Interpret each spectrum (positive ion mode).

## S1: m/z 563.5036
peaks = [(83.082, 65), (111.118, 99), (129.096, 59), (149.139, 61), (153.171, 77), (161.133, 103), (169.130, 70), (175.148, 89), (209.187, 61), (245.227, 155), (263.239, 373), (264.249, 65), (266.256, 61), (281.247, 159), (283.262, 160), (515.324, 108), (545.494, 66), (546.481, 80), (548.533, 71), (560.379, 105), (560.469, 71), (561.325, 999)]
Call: Composition C36H67O4+; not identified further. RT = 10.3 min

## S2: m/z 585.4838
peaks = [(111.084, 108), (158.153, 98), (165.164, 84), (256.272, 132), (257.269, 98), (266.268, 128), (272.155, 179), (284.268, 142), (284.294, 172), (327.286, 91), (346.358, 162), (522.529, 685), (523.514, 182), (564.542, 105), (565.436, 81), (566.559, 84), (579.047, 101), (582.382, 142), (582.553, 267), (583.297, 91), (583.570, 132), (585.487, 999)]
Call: Composition C36H66NaO4+; not identified further. This ion alone may not settle the call. Much of the strong signal is not assigned to this ion. RT = 10.3 min

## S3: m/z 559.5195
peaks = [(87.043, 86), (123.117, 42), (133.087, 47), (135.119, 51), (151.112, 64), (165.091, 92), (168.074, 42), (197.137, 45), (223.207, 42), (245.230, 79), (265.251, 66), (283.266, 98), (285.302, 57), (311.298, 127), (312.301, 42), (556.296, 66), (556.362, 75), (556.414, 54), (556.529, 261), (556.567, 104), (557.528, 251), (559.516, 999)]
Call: Assigned ions: 165.091 C10H13O2+, 87.043 C4H7O2+. Tentative composition C36H67N2O2+. RT = 10.4 min

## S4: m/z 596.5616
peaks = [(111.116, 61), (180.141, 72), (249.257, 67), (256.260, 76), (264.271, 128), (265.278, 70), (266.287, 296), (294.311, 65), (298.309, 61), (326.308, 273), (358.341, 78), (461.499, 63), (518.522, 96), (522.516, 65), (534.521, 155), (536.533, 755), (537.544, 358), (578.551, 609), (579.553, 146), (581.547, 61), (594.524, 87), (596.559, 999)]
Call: Likely formula C37H73NO4 ([M+H]+, ion C37H74NO4+). RT = 10.5 min

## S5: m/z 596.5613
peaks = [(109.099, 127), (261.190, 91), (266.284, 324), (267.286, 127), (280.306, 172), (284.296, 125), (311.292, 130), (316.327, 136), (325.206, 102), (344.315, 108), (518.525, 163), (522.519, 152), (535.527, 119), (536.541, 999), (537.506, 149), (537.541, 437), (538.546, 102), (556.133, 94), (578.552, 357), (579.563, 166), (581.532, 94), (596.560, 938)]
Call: Composition C37H74NO4+; not identified further. RT = 10.5 min

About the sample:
Source: Homo sapiens
Mass spectrometer: maXis
Study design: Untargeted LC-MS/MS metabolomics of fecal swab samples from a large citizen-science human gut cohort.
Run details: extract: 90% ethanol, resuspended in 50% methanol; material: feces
Project: AmericanGut3K dataset
